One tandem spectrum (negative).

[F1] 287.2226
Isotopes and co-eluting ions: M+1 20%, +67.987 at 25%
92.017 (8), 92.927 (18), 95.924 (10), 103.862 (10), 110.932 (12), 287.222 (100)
Best ion formula, uncertain: C16H31O4-. This ion alone may not settle the call. RT = 19.0 min Energy setting: 25.

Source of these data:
Organism: Mus musculus
Acquired on: Thermo Q Exactive Plus Orbitrap
Study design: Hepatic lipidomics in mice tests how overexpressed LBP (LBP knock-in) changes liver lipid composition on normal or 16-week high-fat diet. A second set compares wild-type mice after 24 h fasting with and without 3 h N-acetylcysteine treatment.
Sample: method: negative mode, reversed phase C18; treatment: 24 h fasting then N-acetylcysteine; time: 3 h NAC; material: liver; genotype: wild type
Project: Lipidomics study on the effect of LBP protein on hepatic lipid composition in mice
